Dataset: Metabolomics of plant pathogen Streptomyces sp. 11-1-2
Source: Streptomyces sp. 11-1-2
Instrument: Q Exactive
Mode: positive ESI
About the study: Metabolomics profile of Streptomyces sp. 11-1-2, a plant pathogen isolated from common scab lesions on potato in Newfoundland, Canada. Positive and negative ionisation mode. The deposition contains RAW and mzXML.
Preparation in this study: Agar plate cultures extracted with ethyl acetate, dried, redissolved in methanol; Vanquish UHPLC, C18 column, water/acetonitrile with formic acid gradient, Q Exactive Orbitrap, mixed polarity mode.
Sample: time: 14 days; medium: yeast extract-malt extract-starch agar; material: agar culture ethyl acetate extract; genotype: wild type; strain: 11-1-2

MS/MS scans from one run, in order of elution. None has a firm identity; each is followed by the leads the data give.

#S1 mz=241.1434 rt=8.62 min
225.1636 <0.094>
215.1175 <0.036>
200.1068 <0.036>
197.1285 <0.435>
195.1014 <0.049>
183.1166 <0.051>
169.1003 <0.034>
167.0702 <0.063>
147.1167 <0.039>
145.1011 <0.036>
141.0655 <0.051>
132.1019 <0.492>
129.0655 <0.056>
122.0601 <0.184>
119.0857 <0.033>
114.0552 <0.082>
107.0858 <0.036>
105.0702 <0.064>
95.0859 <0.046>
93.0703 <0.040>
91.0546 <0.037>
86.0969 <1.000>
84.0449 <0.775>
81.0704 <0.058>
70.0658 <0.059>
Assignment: Fragments with one fitting formula: 132.1019 C6H14NO2+, 105.0702 C8H9+, 86.0969 C5H12N+, 81.0704 C6H9+. Commonly read as 86.0969 (leucine or isoleucine immonium), though other structures fit. No formula scored well. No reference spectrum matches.

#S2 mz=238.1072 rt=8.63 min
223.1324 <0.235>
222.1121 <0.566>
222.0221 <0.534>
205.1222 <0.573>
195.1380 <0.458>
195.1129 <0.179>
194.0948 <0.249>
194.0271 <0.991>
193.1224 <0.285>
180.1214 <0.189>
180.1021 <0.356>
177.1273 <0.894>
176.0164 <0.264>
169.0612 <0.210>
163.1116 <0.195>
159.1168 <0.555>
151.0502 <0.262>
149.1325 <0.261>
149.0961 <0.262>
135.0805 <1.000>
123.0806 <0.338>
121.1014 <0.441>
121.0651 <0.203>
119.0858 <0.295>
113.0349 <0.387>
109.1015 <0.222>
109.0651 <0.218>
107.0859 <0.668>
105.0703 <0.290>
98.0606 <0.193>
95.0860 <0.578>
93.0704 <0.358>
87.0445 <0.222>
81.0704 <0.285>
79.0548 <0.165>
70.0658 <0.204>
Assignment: Precursor loses C5H7NO3 to 109.0651. Assigned ions: 135.0805 C9H11O+, 107.0859 C8H11+. C12H16NO4+; most likely C12H15NO4 as [M+H]+. No structure assigned.

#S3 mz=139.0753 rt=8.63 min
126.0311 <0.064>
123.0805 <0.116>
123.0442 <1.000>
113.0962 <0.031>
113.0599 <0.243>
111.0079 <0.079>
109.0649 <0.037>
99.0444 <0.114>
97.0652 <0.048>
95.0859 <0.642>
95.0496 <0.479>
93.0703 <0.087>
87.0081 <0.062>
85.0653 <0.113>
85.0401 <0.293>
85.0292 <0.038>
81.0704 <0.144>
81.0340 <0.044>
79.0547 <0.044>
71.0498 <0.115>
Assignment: Precursor loses CO2 to 95.0859. Assigned ions: 123.0442 C7H7O2+, 95.0859 C7H11+, 95.0496 C6H7O+. C8H11O2+; most likely C8H10O2 as [M+H]+. No structure assigned.

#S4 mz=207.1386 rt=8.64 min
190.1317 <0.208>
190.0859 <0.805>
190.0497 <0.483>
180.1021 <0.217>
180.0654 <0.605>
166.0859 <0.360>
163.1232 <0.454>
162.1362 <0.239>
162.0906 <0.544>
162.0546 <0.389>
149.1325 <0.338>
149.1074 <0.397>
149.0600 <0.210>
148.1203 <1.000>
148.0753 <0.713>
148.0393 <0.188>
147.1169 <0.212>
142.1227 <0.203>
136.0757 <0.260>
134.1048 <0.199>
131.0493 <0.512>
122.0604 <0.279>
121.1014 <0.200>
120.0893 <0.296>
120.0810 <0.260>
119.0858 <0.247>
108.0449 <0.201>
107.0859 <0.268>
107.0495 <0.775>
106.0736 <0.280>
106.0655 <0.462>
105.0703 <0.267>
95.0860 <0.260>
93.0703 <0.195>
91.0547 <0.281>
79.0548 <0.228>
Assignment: Precursor loses C2H4O2 to 147.1169. Fragments with one fitting formula: 163.1232 C10H15N2+, 149.1325 C11H17+, 149.1074 C9H13N2+, 136.0757 C8H10NO+, 107.0859 C8H11+, 107.0495 C7H7O+, 105.0703 C8H9+, 91.0547 C7H7+. Commonly read as 136.0757 (tyrosine immonium), 91.0547 (benzyl or tropylium), though other structures fit. No formula scored well. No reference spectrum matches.

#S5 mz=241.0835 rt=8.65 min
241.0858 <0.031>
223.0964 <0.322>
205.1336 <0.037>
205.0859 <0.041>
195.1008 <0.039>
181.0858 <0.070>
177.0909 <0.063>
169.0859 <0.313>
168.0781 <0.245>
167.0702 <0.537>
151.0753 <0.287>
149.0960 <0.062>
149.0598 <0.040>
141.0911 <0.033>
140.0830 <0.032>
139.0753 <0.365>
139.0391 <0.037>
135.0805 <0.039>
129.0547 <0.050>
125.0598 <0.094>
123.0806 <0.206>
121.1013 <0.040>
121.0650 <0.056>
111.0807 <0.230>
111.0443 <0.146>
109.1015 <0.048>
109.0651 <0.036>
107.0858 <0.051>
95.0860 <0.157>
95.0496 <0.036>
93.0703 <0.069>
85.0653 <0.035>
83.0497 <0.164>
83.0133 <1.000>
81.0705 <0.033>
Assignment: Fragments with one fitting formula: 125.0598 C7H9O2+, 123.0806 C8H11O+, 111.0807 C7H11O+, 111.0443 C6H7O2+, 95.0860 C7H11+, 93.0703 C7H9+, 83.0497 C5H7O+, 83.0133 C4H3O2+. Candidate ion formulas, none certain: C13H14NaO3+ (93% of fragment height). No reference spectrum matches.

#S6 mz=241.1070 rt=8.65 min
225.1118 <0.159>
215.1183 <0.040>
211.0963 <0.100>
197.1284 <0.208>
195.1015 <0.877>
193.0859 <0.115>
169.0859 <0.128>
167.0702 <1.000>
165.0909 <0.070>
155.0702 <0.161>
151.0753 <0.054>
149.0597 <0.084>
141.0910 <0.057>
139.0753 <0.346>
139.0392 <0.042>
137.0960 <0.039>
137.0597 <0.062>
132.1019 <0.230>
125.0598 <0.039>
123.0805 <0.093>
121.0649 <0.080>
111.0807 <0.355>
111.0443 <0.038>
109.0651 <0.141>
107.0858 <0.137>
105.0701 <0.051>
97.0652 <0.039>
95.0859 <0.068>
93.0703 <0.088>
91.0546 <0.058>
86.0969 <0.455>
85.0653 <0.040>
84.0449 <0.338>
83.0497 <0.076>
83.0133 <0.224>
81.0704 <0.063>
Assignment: Precursor loses CH2O to 211.0963, CH2O2 to 195.1015, C5H8O4 to 109.0651. Fragments with one fitting formula: 155.0702 C8H11O3+, 132.1019 C6H14NO2+, 111.0807 C7H11O+, 109.0651 C7H9O+, 107.0858 C8H11+, 86.0969 C5H12N+, 84.0449 C4H6NO+, 83.0133 C4H3O2+. Commonly read as 86.0969 (leucine or isoleucine immonium), 84.0449 (glutamate or glutamine fragment), though other structures fit. No formula scored well. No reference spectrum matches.

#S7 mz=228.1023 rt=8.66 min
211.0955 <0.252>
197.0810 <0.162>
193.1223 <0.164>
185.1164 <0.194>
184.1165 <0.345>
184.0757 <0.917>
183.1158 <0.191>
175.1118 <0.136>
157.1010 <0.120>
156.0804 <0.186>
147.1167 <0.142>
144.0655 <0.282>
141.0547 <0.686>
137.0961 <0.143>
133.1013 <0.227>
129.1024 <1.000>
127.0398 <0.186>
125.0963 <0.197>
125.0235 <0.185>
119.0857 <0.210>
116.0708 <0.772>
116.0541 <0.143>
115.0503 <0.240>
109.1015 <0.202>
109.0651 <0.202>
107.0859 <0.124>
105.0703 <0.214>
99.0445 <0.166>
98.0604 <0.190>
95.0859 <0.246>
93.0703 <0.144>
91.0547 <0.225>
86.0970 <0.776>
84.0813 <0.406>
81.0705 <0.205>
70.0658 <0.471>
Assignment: Fragments with one fitting formula: 133.1013 C10H13+, 119.0857 C9H11+, 109.0651 C7H9O+, 105.0703 C8H9+, 95.0859 C7H11+, 91.0547 C7H7+, 86.0970 C5H12N+, 81.0705 C6H9+. Commonly read as 91.0547 (benzyl or tropylium), though other structures fit. No formula scored well. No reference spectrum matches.

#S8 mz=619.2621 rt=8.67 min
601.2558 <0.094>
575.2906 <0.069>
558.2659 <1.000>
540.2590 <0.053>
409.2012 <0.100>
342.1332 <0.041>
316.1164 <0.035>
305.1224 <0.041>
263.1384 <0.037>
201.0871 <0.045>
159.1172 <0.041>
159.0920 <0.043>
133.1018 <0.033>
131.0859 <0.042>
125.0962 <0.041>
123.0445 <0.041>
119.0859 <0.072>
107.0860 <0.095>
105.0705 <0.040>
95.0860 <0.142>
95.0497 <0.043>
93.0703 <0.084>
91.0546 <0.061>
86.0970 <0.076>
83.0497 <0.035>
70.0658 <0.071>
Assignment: Fragments with one fitting formula: 119.0859 C9H11+, 107.0860 C8H11+, 95.0860 C7H11+, 93.0703 C7H9+, 91.0546 C7H7+, 86.0970 C5H12N+. No formula scored well. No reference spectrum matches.

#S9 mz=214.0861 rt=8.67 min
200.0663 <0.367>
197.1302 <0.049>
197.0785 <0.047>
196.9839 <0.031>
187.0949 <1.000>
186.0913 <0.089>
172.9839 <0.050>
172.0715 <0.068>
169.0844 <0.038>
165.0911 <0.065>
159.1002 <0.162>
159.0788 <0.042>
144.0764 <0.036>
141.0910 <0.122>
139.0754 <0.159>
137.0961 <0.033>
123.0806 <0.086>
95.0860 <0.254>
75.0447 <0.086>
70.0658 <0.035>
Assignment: Best ion formula, uncertain: C13H12NO2+. This spectrum alone may not be enough to confirm it. Some main peaks are unassigned, so the spectrum may be mixed.

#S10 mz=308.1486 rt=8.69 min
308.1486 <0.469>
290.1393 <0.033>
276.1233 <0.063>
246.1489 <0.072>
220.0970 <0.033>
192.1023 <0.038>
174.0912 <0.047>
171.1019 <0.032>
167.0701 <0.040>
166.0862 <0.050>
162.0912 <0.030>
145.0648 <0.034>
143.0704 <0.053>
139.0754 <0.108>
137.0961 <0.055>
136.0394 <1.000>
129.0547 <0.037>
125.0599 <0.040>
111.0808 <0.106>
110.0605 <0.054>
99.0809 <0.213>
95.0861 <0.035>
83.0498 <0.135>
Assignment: Assigned ions: 139.0754 C8H11O2+, 136.0394 C7H6NO2+, 99.0809 C6H11O+, 83.0498 C5H7O+. Best ion formula, uncertain: C16H22NO5+.

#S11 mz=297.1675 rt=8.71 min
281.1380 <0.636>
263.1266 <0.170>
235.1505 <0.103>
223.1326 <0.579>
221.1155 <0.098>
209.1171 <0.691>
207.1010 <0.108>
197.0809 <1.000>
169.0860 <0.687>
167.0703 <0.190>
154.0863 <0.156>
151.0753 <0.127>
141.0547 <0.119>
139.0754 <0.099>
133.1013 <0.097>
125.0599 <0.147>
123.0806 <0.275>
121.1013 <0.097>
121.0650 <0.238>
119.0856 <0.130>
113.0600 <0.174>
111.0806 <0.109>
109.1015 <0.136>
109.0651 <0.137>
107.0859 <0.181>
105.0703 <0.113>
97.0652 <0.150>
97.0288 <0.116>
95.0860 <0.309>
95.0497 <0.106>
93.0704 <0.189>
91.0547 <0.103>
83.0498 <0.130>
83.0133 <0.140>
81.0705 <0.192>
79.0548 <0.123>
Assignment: Best ion formula, uncertain: C14H26NaO5+. This spectrum alone may not be enough to confirm it.

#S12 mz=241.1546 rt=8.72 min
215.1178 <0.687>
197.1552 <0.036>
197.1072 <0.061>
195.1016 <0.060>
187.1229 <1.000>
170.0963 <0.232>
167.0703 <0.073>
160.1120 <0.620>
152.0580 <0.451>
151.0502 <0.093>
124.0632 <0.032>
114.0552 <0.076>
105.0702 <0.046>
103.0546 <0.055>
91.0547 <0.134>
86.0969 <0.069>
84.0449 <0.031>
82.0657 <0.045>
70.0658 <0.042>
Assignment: Precursor loses 3 H2O to 187.1229. Main product ions: 187.1229 C12H15N2+, 170.0963 C12H12N+, 160.1120 C11H14N+, 91.0547 C7H7+. Best ion formula, uncertain: C12H21N2O3+.

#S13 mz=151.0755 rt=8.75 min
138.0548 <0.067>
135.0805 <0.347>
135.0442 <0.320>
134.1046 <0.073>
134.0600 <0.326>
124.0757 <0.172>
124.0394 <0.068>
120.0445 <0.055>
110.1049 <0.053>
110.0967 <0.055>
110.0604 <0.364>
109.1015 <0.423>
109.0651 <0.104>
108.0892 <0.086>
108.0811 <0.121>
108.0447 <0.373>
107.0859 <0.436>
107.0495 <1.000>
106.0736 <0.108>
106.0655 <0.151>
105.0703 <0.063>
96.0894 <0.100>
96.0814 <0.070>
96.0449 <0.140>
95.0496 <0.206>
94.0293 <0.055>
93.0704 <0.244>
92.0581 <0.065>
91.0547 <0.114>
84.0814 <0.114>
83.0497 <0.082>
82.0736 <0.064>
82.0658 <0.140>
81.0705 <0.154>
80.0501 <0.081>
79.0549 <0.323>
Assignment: Precursor loses C2H2O to 109.0651, CO2 to 107.0859, C2H4O2 to 91.0547. Fragments with one fitting formula: 135.0805 C9H11O+, 110.0604 C6H8NO+, 108.0447 C6H6NO+, 107.0859 C8H11+, 107.0495 C7H7O+, 95.0496 C6H7O+, 93.0704 C7H9+, 81.0705 C6H9+. No formula scored well. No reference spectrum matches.

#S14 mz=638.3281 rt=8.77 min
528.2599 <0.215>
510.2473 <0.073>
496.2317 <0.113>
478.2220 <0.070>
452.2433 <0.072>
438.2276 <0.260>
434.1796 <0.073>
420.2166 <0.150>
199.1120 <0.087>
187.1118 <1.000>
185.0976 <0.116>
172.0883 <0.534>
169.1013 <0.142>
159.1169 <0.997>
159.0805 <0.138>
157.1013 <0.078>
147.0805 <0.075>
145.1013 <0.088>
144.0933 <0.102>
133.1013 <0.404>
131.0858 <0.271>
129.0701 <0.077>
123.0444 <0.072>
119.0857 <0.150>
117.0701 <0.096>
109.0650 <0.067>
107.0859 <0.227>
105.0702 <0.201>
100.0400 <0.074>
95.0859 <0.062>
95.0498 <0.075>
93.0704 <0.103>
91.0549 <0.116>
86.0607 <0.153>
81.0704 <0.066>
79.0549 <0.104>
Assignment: Fragments with one fitting formula: 169.1013 C13H13+, 159.1169 C12H15+, 133.1013 C10H13+, 131.0858 C10H11+, 119.0857 C9H11+, 107.0859 C8H11+, 105.0702 C8H9+, 93.0704 C7H9+. No formula scored well. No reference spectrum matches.

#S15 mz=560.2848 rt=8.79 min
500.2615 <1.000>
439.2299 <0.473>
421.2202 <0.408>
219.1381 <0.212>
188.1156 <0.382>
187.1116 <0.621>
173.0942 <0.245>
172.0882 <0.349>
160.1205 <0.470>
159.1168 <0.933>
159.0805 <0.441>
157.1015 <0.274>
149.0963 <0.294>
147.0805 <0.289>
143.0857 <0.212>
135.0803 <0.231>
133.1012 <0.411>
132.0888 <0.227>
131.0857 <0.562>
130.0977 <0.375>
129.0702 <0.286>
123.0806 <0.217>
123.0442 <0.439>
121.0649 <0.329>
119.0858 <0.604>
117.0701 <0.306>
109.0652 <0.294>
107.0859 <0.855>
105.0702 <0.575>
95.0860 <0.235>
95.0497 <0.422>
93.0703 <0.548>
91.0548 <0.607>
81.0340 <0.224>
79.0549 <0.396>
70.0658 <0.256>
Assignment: Fragments with one fitting formula: 159.1168 C12H15+, 131.0857 C10H11+, 123.0442 C7H7O2+, 119.0858 C9H11+, 107.0859 C8H11+, 105.0702 C8H9+, 93.0703 C7H9+, 91.0548 C7H7+. Commonly read as 91.0548 (benzyl or tropylium), though other structures fit. No formula scored well. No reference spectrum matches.

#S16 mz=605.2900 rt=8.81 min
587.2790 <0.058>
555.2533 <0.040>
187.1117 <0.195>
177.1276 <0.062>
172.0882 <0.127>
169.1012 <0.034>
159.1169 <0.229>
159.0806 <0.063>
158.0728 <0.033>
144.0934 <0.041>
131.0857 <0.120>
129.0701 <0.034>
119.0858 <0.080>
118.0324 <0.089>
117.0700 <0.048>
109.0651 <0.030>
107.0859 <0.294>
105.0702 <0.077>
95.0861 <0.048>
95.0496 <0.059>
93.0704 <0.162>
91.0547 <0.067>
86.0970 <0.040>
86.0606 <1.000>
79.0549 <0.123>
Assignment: Fragments with one fitting formula: 159.1169 C12H15+, 131.0857 C10H11+, 119.0858 C9H11+, 107.0859 C8H11+, 105.0702 C8H9+, 93.0704 C7H9+, 91.0547 C7H7+, 86.0606 C4H8NO+. Candidate ion formulas, none certain: C31H45N2O8S+ (95% of fragment height). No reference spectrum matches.
